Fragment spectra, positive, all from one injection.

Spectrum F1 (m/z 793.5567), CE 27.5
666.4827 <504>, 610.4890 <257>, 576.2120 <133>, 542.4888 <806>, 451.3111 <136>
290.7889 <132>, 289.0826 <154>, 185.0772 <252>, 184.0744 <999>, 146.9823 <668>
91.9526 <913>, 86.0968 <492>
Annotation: Best ion formula, uncertain: C45H79NO8P+. RT = 504 s

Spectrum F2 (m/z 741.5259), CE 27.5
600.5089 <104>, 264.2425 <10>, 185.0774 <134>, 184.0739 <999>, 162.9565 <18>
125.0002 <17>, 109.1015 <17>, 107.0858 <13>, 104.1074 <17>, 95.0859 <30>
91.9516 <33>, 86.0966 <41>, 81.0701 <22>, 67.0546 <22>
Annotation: Composition C41H75NO8P+; not identified further. Class: Glycerophospholipids. What was isolated is the M+1 isotope of that ion. (p = 0.98) The spectrum may be mixed. RT = 501 s

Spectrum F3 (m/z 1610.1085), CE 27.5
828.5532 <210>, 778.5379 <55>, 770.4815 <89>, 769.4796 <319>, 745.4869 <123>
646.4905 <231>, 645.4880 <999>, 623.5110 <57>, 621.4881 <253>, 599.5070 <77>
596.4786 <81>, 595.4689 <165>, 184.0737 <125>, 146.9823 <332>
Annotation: Best ion formula, uncertain: C90H160N2NaO16P2+. This ion alone may not settle the call. Much of the strong signal is not assigned to this ion. RT = 503 s

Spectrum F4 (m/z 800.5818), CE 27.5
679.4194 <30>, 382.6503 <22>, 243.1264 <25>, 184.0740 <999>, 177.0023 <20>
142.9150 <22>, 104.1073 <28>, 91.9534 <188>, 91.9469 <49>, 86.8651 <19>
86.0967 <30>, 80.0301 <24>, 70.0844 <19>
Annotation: Likely the lipid PC 36:3;O (C44H82NO9P, [M+H]+). A better scan would help confirm this. (p = 0.73). RT = 504 s.
Peaks: 184.0740 = C5H15NO4P+

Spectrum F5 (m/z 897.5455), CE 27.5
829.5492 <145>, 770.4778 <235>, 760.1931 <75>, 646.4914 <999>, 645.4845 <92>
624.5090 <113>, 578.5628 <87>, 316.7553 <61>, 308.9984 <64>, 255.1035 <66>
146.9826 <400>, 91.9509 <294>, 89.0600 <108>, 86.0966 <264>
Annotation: Low-mass fragments fit 89.0600 C4H9O2+, 86.0966 C5H12N+. Formula: undetermined. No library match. RT = 518 s

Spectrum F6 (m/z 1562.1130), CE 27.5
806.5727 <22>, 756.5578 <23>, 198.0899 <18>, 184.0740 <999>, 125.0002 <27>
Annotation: Best ion formula, uncertain: C86H160N2NaO16P2+. RT = 504 s

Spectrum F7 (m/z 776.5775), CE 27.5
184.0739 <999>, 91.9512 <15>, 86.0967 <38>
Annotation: A weak lead: PC 34:1;O, C42H82NO9P, [M+H]+. (p = 0.67). RT = 517 s.
Peaks: 184.0739 = C5H15NO4P+

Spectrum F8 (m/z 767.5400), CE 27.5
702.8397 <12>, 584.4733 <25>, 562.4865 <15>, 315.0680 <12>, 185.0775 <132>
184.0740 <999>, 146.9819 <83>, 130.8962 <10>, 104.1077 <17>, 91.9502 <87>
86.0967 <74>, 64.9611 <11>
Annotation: Composition C41H78NNaO8P+; not identified further. What was isolated is the M+1 isotope of that ion. (p = 0.93) The spectrum may be mixed. RT = 503 s

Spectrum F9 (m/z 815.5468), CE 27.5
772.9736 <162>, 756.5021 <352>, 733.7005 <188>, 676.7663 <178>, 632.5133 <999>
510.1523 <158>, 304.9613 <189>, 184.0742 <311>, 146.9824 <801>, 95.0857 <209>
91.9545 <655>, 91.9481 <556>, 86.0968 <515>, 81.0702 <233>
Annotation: Low-mass fragments fit 95.0857 C7H11+, 86.0968 C5H12N+, 81.0702 C6H9+. Formula: undetermined. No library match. RT = 524 s

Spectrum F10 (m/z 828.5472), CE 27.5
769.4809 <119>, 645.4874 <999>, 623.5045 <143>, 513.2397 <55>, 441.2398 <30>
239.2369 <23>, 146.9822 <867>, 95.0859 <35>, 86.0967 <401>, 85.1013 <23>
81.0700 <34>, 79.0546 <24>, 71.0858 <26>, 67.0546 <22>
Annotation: Likely formula C46H80NO8P ([M+Na]+, ion C46H80NNaO8P+). Class: Glycerophospholipids. (p = 0.88). RT = 509 s.
Peaks: 86.0967 = C5H12N+ | 146.9822 = C2H5NaO4P+ | 513.2397 = C27H39NaO6P+ | 769.4809 = C43H71NaO8P+ (C3H9N lost)

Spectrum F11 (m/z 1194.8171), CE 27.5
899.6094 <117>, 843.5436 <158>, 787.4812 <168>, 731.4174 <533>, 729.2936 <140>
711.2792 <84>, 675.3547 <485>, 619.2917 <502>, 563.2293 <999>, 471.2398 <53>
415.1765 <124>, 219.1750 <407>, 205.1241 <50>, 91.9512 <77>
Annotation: Best ion formula, uncertain: C73H112NO12+. (p = 0.35). RT = 500 s.
Peaks: 205.1241 = C13H17O2+ | 219.1750 = C15H23O+ | 415.1765 = C23H27O7+ | 471.2398 = C27H35O7+ | 675.3547 = C40H51O9+ | 729.2936 = C41H45O12+ | 731.4174 = C44H59O9+ | 787.4812 = C48H67O9+ | 843.5436 = C52H75O9+ | 899.6094 = C56H83O9+

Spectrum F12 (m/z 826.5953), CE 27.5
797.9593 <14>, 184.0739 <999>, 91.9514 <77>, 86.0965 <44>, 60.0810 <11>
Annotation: Likely the lipid PC 38:4;O (C46H84NO9P, [M+H]+). A better scan would help confirm this. (p = 0.74). RT = 524 s.
Peaks: 86.0965 = C5H12N+ | 184.0739 = C5H15NO4P+

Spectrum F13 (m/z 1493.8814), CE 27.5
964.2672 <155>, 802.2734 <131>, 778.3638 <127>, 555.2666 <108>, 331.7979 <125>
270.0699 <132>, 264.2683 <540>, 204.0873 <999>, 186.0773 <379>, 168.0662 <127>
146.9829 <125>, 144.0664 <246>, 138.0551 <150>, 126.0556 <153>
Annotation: Likely formula C73H125N3O27 ([M+NH4]+, ion C73H129N4O27+). (p = 0.80). RT = 497 s.
Peaks: 126.0556 = C6H8NO2+ | 138.0551 = C7H8NO2+ | 144.0664 = C6H10NO3+ | 168.0662 = C8H10NO3+ | 186.0773 = C8H12NO4+ | 204.0873 = C8H14NO5+ | 264.2683 = C18H34N+

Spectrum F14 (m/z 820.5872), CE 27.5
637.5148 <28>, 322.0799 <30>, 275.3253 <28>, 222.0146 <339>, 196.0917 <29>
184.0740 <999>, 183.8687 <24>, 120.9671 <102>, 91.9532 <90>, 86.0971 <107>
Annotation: Best ion formula, uncertain: C45H84NNaO8P+. This ion alone may not settle the call. (p = 0.51). RT = 520 s.
Peaks: 86.0971 = C5H12N+ | 222.0146 = C4H10NNaO6P+

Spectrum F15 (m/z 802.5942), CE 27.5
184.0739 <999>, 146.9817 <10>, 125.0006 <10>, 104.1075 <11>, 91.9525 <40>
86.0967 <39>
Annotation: Likely the lipid PC 36:2;O (C44H84NO9P, [M+H]+). A better scan would help confirm this. (p = 0.86). RT = 518 s.
Peaks: 184.0739 = C5H15NO4P+

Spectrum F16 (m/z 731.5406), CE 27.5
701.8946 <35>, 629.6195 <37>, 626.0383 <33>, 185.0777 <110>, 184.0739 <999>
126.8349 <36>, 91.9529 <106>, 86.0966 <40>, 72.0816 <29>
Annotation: Likely formula C40H76NO8P ([M+H]+, ion C40H77NO8P+). Class: Glycerophospholipids. What was isolated is the M+1 isotope of that ion. (p = 0.88). RT = 508 s

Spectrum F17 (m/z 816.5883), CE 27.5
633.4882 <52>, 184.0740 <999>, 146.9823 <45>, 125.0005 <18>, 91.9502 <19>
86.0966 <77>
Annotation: Best ion formula, uncertain: C46H84NNaO7P+. Class: Glycerophospholipids. (p = 0.57). RT = 501 s.
Peaks: 86.0966 = C5H12N+ | 146.9823 = C2H5NaO4P+

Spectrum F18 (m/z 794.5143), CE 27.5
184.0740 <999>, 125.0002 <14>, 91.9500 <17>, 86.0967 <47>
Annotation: A weak lead: PC 34:3, C42H78NO8P, [M+K]+. This ion alone may not settle the call. (p = 0.61) The spectrum may be mixed. RT = 501 s.
Peaks: 86.0967 = C5H12N+

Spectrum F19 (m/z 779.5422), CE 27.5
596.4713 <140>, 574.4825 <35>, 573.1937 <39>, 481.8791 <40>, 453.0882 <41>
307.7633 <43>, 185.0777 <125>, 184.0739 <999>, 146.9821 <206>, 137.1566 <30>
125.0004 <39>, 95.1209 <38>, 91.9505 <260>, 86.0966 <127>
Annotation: Likely the lipid PC 36:6 (C44H76NO8P, [M+H]+). What was isolated is the M+1 isotope of that ion. (p = 0.87). RT = 521 s

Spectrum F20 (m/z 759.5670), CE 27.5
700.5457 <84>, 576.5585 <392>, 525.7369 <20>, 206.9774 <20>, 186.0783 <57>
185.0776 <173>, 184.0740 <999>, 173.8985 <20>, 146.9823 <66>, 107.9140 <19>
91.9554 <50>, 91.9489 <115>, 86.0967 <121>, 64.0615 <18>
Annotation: A weak lead: PC 34:2, C42H80NO8P, [M+H]+. What was isolated is the M+1 isotope of that ion. (p = 0.57) The spectrum may be mixed. RT = 520 s

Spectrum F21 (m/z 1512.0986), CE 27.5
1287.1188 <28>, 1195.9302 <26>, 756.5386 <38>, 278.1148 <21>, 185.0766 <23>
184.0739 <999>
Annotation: Likely the lipid PC 34:3 (C42H78NO8P, [2M+H]+). This ion alone may not settle the call. (p = 0.87). RT = 501 s.
Peaks: 184.0739 = C5H15NO4P+

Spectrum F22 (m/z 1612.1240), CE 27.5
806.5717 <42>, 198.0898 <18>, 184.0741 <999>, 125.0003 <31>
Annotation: A weak lead: PC 38:6, C46H80NO8P, [2M+H]+. This ion alone may not settle the call. (p = 0.62). RT = 503 s.
Peaks: 184.0741 = C5H15NO4P+

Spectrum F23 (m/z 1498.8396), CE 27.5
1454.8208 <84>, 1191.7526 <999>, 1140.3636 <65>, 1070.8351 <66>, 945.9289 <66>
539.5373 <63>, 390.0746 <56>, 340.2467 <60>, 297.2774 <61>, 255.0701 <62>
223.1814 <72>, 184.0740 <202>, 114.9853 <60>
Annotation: Likely formula C73H125N3O27 ([M+Na]+, ion C73H125N3NaO27+). This ion alone may not settle the call. (p = 0.78). RT = 497 s.
Peaks: 184.0740 = C10H11NNaO+ | 223.1814 = C13H23N2O+

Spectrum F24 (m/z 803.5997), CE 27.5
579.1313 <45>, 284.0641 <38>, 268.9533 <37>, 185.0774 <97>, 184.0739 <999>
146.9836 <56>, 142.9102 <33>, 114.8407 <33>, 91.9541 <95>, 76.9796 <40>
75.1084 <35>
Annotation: Likely the lipid PC 36:2;O (C44H84NO9P, [M+H]+). What was isolated is the M+1 isotope of that ion. (p = 0.83). RT = 504 s

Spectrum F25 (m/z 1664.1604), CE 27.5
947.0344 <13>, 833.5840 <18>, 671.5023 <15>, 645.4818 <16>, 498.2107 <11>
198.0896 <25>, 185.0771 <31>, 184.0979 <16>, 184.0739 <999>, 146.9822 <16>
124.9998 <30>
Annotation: Lipid PC 40:7 (C48H82NO8P, [2M+H]+); chains and positions are not fixed. This ion alone may not settle the call. (p = 0.91). RT = 520 s.
Peaks: 184.0739 = C5H15NO4P+

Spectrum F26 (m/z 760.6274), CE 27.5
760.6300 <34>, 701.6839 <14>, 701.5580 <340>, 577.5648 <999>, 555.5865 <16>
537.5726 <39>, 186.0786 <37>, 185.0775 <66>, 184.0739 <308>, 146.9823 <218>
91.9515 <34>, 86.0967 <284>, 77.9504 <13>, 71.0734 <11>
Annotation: Best ion formula, uncertain: C43H87NO7P+. A better scan would help confirm this. RT = 523 s

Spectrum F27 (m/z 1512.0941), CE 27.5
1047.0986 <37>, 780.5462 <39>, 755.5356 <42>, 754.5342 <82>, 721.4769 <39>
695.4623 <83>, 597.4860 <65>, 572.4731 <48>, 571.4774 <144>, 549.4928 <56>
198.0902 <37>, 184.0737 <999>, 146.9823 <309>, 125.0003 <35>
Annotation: Likely the lipid PC 34:3 (C42H78NO8P, [2M+H]+). This ion alone may not settle the call. (p = 0.77). RT = 524 s.
Peaks: 184.0737 = C5H15NO4P+

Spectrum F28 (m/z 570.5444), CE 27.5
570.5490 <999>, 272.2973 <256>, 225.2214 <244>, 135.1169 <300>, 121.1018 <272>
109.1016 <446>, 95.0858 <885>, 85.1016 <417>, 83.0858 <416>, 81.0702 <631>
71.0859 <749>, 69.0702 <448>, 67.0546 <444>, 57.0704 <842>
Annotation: Candidate ion formulas, none certain: C35H72NO4+ (97% of fragment height). If C35H72NO4+: fragment formulas: 272.2973 C17H38NO+, 225.2214 C15H29O+, 135.1169 C10H15+, 121.1018 C9H13+, 109.1016 C8H13+, 95.0858 C7H11+, 85.1016 C6H13+, 83.0858 C6H11+, 81.0702 C6H9+, 71.0859 C5H11+, 69.0702 C5H9+, 67.0546 C5H7+, 57.0704 C4H9+. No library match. RT = 510 s

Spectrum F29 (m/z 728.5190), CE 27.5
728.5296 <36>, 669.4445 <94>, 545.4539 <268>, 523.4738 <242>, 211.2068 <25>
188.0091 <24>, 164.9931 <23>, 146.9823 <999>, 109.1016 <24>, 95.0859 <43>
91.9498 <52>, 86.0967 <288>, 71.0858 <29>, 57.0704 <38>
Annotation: Likely formula C38H76NO8P ([M+Na]+, ion C38H76NNaO8P+). (p = 0.92). RT = 517 s.
Peaks: 86.0967 = C5H12N+ | 95.0859 = C7H11+ | 146.9823 = C2H5NaO4P+ | 669.4445 = C35H67NaO8P+ (C3H9N lost) | 728.5296 = C38H76NNaO8P+ precursor

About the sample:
Mass spectrometer: Thermo Q Exactive Orbitrap
Run type: pooled QC
Run details: material: Blood (plasma); chromatography: Reversed phase; Thermo Acclaim C30 (150 x 2.1mm,3um)
Dataset: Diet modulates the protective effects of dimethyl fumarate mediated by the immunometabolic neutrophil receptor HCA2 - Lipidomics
